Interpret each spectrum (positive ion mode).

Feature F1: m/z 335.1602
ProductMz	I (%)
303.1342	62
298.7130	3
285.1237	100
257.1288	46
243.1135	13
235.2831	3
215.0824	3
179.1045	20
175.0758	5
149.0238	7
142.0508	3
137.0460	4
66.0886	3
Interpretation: Tentative composition C17H23N2O5+. It comes off at 13.9 min.
Fragment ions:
- 303.1342 C16H19N2O4+ (loss of CH4O)
- 285.1237 C16H17N2O3+ (loss of CH6O2)
- 257.1288 C15H17N2O2+ (loss of C2H6O3)
- 243.1135 C14H15N2O2+ (loss of C3H8O3)
- 175.0758 C11H11O2+
- 149.0238 C8H5O3+

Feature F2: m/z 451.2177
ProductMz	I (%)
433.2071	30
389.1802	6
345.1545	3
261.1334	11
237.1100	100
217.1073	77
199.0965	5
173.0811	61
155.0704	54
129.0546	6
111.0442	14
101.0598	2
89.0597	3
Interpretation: Ion C20H35O11+, likely [M+H]+ of C20H34O11; structure open. It comes off at 13.9 min.
Fragment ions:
- 433.2071 C20H33O10+ (loss of H2O)
- 389.1802 C18H29O9+ (loss of C2H6O2)
- 261.1334 C12H21O6+
- 217.1073 C10H17O5+
- 199.0965 C10H15O4+
- 173.0811 C8H13O4+
- 155.0704 C8H11O3+
- 129.0546 C6H9O3+
- 111.0442 C6H7O2+
Candidates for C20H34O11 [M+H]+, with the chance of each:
- 0.13 O=C(CCCCC(=O)OCCOCCOC(=O)CCCCC(=O)OCCO)OCCO (in silico)
- 0.87 something else

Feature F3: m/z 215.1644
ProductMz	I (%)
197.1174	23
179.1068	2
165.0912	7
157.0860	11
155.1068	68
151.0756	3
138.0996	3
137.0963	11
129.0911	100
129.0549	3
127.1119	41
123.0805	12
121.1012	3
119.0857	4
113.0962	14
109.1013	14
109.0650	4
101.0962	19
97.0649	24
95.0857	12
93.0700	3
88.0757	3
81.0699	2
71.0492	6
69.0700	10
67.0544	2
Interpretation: Ion C12H23O3+, likely [M+H]+ of C12H22O3; structure open. It comes off at 14.4 min.
Fragment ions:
- 157.0860 C8H13O3+ (loss of C4H10)
- 155.1068 C9H15O2+ (loss of C3H8O)
- 137.0963 C9H13O+ (loss of C3H10O2)
- 129.0911 C7H13O2+ (loss of C5H10O)
- 127.1119 C8H15O+ (loss of C4H8O2)
- 113.0962 C7H13O+
- 109.1013 C8H13+
- 109.0650 C7H9O+
- 101.0962 C6H13O+
- 97.0649 C6H9O+
- 95.0857 C7H11+
- 71.0492 C4H7O+
- 69.0700 C5H9+

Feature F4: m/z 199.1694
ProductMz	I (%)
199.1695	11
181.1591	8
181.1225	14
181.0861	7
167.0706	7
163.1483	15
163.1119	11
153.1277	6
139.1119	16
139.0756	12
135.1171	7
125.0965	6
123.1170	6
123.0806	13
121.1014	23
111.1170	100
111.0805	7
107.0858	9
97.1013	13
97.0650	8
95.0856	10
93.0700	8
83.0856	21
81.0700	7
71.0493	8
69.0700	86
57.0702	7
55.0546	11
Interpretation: Ion C12H23O2+, likely [M+H]+ of C12H22O2; structure open. It comes off at 13.9 min.
Fragment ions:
- 199.1695 precursor
- 181.1591 C12H21O+ (loss of H2O)
- 163.1483 C12H19+ (loss of 2 H2O)
- 153.1277 C10H17O+ (loss of C2H6O)
- 139.1119 C9H15O+ (loss of C3H8O)
- 135.1171 C10H15+ (loss of C2H8O2)
- 125.0965 C8H13O+ (loss of C4H10O)
- 123.1170 C9H15+ (loss of C3H8O2)
- 111.1170 C8H15+ (loss of C4H8O2)
- 111.0805 C7H11O+ (loss of C5H12O)
- 107.0858 C8H11+ (loss of C4H12O2)
- 97.1013 C7H13+
- 97.0650 C6H9O+
- 95.0856 C7H11+
- 93.0700 C7H9+
- 83.0856 C6H11+
- 81.0700 C6H9+
- 71.0493 C4H7O+
- 69.0700 C5H9+
- 57.0702 C4H9+
- 55.0546 C4H7+
Candidates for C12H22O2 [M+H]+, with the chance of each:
- 0.16 5-Dodecanolide, CCCCCCCC1CCCC(=O)O1
- 0.03 [(E)-6-methylhept-4-enyl] 2-methylpropanoate, CC(C)C=CCCCOC(=O)C(C)C
- 0.03 CCCCC=CCCOC(=O)C(C)C (in silico)
- 0.78 something else

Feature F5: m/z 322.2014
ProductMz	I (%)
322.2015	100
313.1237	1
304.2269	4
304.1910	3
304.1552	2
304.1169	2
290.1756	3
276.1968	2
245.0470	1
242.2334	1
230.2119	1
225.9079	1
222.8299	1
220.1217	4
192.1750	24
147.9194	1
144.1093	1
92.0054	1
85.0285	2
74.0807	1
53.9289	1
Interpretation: Tentative composition C18H28NO4+. It comes off at 14.0 min.
Fragment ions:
- 322.2015 precursor
- 304.1910 C18H26NO3+ (loss of H2O)
- 290.1756 C17H24NO3+ (loss of CH4O)
- 276.1968 C17H26NO2+ (loss of CH2O2)
- 192.1750 C13H22N+
- 85.0285 C4H5O2+

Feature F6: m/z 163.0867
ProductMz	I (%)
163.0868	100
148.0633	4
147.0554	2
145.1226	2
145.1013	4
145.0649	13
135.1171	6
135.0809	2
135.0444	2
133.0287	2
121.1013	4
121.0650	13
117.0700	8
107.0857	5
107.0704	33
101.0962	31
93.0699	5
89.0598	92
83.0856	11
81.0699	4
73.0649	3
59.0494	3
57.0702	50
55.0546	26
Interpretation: Tentative composition C9H11N2O+. It comes off at 13.9 min.

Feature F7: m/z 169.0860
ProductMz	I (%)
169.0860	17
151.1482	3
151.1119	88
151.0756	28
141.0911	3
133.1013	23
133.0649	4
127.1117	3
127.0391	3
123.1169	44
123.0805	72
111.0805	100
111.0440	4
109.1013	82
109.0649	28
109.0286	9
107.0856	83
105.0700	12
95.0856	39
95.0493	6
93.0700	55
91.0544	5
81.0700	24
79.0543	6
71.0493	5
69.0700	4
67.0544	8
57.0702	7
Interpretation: Ion C9H13O3+, likely [M+H]+ of C9H12O3; structure open. It comes off at 13.8 min.
Fragment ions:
- 169.0860 precursor
- 151.0756 C9H11O2+ (loss of H2O)
- 133.0649 C9H9O+ (loss of 2 H2O)
- 123.0805 C8H11O+ (loss of CH2O2)
- 111.0805 C7H11O+ (loss of C2H2O2)
- 109.0649 C7H9O+ (loss of C2H4O2)
- 109.0286 C6H5O2+ (loss of C3H8O)
- 107.0856 C8H11+ (loss of CH2O3)
- 105.0700 C8H9+ (loss of CH2O2 + H2O)
- 95.0856 C7H11+ (loss of C2H2O3)
- 95.0493 C6H7O+ (loss of C3H6O2)
- 93.0700 C7H9+ (loss of C2H4O3)
- 91.0544 C7H7+ (loss of C2H6O3)
- 81.0700 C6H9+ (loss of C3H4O3)
- 79.0543 C6H7+ (loss of C3H6O3)
- 71.0493 C4H7O+ (loss of C5H6O2)
- 69.0700 C5H9+
- 67.0544 C5H7+
- 57.0702 C4H9+

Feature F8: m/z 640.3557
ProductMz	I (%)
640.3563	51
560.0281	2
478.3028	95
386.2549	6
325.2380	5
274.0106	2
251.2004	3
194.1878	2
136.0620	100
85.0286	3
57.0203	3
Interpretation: Tentative composition C30H50N5O10+. It comes off at 14.2 min.
Fragment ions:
- 640.3563 precursor
- 478.3028 C24H40N5O5+
- 325.2380 C19H33O4+
- 136.0620 C5H6N5+

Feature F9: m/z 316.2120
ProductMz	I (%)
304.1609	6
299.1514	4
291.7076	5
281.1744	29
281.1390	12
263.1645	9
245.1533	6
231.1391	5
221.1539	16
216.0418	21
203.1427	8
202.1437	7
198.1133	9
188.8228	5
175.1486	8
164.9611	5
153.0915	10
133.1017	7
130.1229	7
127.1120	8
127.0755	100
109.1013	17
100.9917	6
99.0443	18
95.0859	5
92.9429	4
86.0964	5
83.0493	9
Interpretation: Tentative composition C16H30NO5+. It comes off at 14.2 min.
Fragment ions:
- 281.1744 C16H25O4+ (loss of H2O + NH3)
- 263.1645 C16H23O3+ (loss of 2 H2O + NH3)
- 245.1533 C16H21O2+ (loss of H9NO3)
- 231.1391 C15H19O2+ (loss of CH11NO3)
- 221.1539 C14H21O2+ (loss of C2H9NO3)
- 203.1427 C14H19O+
- 202.1437 C10H20NO3+
- 198.1133 C10H16NO3+
- 175.1486 C13H19+
- 153.0915 C9H13O2+
- 133.1017 C10H13+
- 127.1120 C8H15O+
- 127.0755 C7H11O2+
- 109.1013 C8H13+
- 99.0443 C5H7O2+
- 95.0859 C7H11+
- 83.0493 C5H7O+

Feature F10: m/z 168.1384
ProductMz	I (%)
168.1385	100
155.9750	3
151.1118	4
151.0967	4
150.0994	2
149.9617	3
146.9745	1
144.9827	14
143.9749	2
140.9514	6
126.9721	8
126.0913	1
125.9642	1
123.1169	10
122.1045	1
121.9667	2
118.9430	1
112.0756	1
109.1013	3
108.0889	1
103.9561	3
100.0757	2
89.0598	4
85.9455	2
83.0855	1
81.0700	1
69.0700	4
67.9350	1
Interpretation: Composition C10H18NO+; not identified further. It comes off at 13.9 min.

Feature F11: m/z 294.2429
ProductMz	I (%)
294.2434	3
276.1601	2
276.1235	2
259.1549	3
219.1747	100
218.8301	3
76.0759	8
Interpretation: Tentative formulas, best first: C18H32NO2+ (42% of fragment height). Assuming C18H32NO2+: assigned ions: 219.1747 C15H23O+, 76.0759 C3H10NO+. It comes off at 13.8 min.

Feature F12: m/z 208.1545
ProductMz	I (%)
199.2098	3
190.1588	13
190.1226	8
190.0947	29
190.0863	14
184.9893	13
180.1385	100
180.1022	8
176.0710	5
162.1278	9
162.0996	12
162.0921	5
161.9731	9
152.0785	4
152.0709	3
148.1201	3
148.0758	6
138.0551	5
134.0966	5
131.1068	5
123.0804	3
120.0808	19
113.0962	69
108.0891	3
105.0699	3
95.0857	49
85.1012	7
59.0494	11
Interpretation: Composition C9H22NO4+; not identified further. It comes off at 13.7 min.

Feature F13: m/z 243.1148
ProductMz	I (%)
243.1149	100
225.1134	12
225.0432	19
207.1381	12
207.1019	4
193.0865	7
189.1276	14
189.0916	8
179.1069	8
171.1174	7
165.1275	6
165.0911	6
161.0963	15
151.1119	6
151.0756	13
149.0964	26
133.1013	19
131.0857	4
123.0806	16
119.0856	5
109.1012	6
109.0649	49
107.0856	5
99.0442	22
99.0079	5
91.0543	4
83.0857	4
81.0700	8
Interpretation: Tentative composition C13H20ClO2+. This spectrum alone may not be enough to confirm it. It comes off at 14.4 min.
Fragment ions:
- 243.1149 precursor
- 207.1381 C13H19O2+ (loss of HCl)
- 189.1276 C13H17O+ (loss of H3ClO)
- 179.1069 C11H15O2+ (loss of C2H5Cl)
- 171.1174 C13H15+ (loss of H5ClO2)
- 165.1275 C11H17O+ (loss of C2H3ClO)
- 165.0911 C10H13O2+ (loss of C3H7Cl)
- 161.0963 C11H13O+ (loss of C2H7ClO)
- 151.1119 C10H15O+ (loss of C3H5ClO)
- 151.0756 C9H11O2+ (loss of C4H9Cl)
- 149.0964 C10H13O+ (loss of C3H7ClO)
- 133.1013 C10H13+
- 131.0857 C10H11+
- 123.0806 C8H11O+
- 119.0856 C9H11+
- 109.1012 C8H13+
- 109.0649 C7H9O+
- 107.0856 C8H11+
- 99.0442 C5H7O2+
- 91.0543 C7H7+
- 83.0857 C6H11+
- 81.0700 C6H9+

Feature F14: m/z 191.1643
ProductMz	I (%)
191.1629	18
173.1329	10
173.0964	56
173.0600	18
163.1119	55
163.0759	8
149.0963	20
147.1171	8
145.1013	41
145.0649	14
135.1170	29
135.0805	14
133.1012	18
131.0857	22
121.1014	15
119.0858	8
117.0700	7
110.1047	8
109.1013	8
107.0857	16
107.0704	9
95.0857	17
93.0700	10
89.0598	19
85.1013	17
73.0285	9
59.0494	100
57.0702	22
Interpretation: Ion C10H23O3+, likely [M+H]+ of C10H22O3; structure open. It comes off at 13.8 min.

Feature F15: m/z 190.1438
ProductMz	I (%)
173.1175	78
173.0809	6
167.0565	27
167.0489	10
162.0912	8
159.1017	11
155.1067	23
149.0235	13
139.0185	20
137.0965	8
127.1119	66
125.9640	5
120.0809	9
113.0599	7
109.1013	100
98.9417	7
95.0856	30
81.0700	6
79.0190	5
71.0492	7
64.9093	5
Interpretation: Ion C9H20NO3+, likely [M+NH4]+ of C9H16O3; structure open. It comes off at 14.0 min.
Fragment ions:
- 173.1175 C9H17O3+ (loss of NH3)
- 159.1017 C8H15O3+ (loss of CH5N)
- 155.1067 C9H15O2+ (loss of H2O + NH3)
- 137.0965 C9H13O+ (loss of 2 H2O + NH3)
- 127.1119 C8H15O+ (loss of CH5NO2)
- 113.0599 C6H9O2+ (loss of C3H11NO)
- 109.1013 C8H13+ (loss of CH7NO3)
- 95.0856 C7H11+ (loss of C2H9NO3)
- 81.0700 C6H9+
- 71.0492 C4H7O+

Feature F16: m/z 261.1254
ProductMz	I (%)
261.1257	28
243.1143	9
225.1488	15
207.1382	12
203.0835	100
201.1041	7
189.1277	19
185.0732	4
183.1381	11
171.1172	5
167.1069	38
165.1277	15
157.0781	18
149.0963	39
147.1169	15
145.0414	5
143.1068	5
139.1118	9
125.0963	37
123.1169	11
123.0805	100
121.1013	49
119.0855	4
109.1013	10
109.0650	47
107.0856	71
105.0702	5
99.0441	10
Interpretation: Tentative formulas, best first: C12H22O4P+ (89% of fragment height); C13H22ClO3+ (100% of fragment height). Top candidate: [M+H]+ of C12H21O4P. Assuming C12H22O4P+: peaks explained: 243.1143 C12H20O3P+, 203.0835 C9H16O3P+, 165.1277 C11H17O+, 149.0963 C10H13O+, 147.1169 C11H15+, 139.1118 C9H15O+, 125.0963 C8H13O+, 123.1169 C9H15+, 123.0805 C8H11O+, 109.1013 C8H13+, 109.0650 C7H9O+, 107.0856 C8H11+, 105.0702 C8H9+. It comes off at 14.2 min.

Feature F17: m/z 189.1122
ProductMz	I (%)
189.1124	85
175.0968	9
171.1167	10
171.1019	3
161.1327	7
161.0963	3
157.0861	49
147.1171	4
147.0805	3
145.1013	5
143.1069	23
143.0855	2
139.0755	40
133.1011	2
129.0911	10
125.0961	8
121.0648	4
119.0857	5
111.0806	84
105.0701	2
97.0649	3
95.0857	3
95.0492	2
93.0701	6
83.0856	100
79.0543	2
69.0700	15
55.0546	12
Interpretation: Tentatively Suberic acid monomethyl ester, COC(=O)CCCCCCC(=O)O or a related isomer (C9H16O4, [M+H]+). It comes off at 14.3 min.
Fragment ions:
- 189.1124 precursor
- 175.0968 C8H15O4+ (loss of CH2)
- 157.0861 C8H13O3+ (loss of CH4O)
- 143.1069 C8H15O2+ (loss of CH2O2)
- 139.0755 C8H11O2+ (loss of CH6O2)
- 129.0911 C7H13O2+ (loss of C2H4O2)
- 125.0961 C8H13O+ (loss of CH2O2 + H2O)
- 111.0806 C7H11O+ (loss of C2H6O3)
- 93.0701 C7H9+ (loss of C2H8O4)
- 83.0856 C6H11+
- 69.0700 C5H9+
- 55.0546 C4H7+
Candidates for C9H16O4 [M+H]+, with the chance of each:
- 0.34 Suberic acid monomethyl ester, COC(=O)CCCCCCC(=O)O
- 0.10 Azelaic acid, O=C(O)CCCCCCCC(=O)O
- 0.56 something else

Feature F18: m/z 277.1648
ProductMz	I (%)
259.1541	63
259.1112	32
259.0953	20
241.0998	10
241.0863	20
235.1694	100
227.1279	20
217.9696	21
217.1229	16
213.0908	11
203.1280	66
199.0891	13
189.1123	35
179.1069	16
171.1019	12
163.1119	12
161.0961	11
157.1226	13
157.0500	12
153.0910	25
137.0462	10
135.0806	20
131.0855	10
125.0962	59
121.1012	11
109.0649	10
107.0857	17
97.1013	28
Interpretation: Composition C13H25O6+; not identified further. Another ion of the same compound would help confirm this. It comes off at 14.4 min.
Fragment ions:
- 259.1541 C13H23O5+ (loss of H2O)
- 227.1279 C12H19O4+ (loss of CH6O2)
- 203.1280 C10H19O4+ (loss of C3H6O2)
- 189.1123 C9H17O4+ (loss of C4H8O2)
- 179.1069 C11H15O2+ (loss of C2H10O4)
- 171.1019 C9H15O3+
- 163.1119 C11H15O+
- 161.0961 C11H13O+
- 157.1226 C9H17O2+
- 135.0806 C9H11O+
- 131.0855 C10H11+
- 125.0962 C8H13O+
- 109.0649 C7H9O+
- 107.0857 C8H11+
- 97.1013 C7H13+

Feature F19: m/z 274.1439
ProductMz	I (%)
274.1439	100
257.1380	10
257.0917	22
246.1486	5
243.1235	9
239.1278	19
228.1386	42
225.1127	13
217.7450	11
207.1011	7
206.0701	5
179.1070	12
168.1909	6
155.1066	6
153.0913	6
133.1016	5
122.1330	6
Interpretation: Ion C16H20NO3+, likely [M+H]+ of C16H19NO3; structure open. It comes off at 14.0 min.

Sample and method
Listed for the study as a whole: Synechococcus, environmental samples
MS platform: Q Exactive HF
Preparation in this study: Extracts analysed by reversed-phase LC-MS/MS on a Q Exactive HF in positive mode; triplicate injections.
Material: algae extract
Method: positive mode LC-MS/MS, Q Exactive HF
Project: DOM Interlab-LCMS 2021 - Lab24
Accession: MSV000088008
